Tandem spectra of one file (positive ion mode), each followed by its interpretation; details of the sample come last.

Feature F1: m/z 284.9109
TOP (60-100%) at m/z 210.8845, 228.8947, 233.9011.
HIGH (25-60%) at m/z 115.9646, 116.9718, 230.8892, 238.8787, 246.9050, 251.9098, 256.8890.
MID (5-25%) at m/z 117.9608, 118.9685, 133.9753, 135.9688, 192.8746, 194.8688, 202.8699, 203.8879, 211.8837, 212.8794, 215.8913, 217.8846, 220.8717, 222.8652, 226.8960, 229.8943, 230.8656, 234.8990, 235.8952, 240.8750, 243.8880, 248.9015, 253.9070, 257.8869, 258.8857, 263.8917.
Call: Reads as inorganic or metal-containing ion. Retention time: 10.6 min.

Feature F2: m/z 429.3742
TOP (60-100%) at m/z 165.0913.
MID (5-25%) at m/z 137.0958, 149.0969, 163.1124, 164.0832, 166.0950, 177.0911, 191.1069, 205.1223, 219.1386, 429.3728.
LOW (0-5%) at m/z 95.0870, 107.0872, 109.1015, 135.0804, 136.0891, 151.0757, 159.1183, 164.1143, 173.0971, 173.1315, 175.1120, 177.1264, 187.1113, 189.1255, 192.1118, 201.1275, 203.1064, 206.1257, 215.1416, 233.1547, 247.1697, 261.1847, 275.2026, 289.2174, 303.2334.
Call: Likely formula C29H48O2 ([M+H]+, ion C29H49O2+). Likely class: Prenol lipids. Retention time: 10.6 min.
Fragment ions: 137.0958 C9H13O+ | 149.0969 C10H13O+ | 163.1124 C11H15O+ | 165.0913 C10H13O2+ | 175.1120 C12H15O+ | 177.0911 C11H13O2+ | 191.1069 C12H15O2+ | 205.1223 C13H17O2+ | 219.1386 C14H19O2+ | 233.1547 C15H21O2+ | 429.3728 C29H49O2+ (precursor)
Structure candidates for C29H48O2 [M+H]+, most likely first: C=C(C)CCCC(C)CCCC(C)CCCC1(C)CCc2c(C)c(O)c(C)c(C)c2O1 (30%) | C=C(C)C(CCC(C)CCCC(C)C)CCC1(C)CCc2c(C)c(O)c(C)c(C)c2O1 (3%) | none of these (67%)

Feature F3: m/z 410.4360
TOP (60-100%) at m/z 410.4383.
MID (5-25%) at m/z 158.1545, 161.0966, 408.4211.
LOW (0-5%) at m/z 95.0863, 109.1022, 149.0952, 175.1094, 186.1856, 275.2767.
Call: Likely formula C27H55NO ([M+H]+, ion C27H56NO+). Retention time: 10.6 min.

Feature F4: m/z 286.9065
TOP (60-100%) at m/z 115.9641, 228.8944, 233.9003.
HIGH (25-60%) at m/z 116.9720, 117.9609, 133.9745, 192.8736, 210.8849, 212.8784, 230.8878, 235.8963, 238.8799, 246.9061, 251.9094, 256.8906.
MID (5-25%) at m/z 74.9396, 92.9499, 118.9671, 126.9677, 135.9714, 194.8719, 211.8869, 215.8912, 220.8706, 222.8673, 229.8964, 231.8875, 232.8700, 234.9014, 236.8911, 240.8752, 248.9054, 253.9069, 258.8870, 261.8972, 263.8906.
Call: Reads as inorganic or metal-containing ion. Retention time: 10.6 min.

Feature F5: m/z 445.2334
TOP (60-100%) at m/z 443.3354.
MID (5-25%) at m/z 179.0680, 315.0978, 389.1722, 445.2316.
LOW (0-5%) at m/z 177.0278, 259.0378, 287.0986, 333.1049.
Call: Best ion formula, uncertain: C20H39NaO7P+. Some main peaks are unassigned, so the spectrum may be mixed. Retention time: 10.9 min.

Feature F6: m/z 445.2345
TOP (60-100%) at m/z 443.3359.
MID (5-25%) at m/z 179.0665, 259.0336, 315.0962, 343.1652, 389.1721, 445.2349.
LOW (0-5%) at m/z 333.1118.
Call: Best ion formula, uncertain: C20H39NaO7P+. Some main peaks are unassigned, so the spectrum may be mixed. Retention time: 10.9 min.

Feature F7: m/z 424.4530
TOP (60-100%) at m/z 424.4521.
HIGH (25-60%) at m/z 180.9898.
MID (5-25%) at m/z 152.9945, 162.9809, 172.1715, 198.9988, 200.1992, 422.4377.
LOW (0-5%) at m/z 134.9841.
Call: Ion formula C28H58NO+; adduct and structure open. A better scan would help confirm this. Retention time: 11.0 min.

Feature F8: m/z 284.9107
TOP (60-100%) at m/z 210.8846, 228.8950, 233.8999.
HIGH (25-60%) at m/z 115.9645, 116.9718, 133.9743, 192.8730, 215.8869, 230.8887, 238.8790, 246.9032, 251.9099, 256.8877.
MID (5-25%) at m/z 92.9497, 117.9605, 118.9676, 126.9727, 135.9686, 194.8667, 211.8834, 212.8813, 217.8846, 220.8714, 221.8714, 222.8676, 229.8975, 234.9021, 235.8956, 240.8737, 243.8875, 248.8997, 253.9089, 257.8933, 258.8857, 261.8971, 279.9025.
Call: Reads as inorganic or metal-containing ion. Retention time: 11.1 min.

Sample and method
Organism: Homo sapiens
Acquired on: maXis
Preparation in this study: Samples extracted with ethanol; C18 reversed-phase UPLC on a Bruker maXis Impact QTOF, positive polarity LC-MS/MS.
Method: C18 RP-UPLC maXis Impact positive mode
Material: feces
Clinical group: healthy late preterm infant
MassIVE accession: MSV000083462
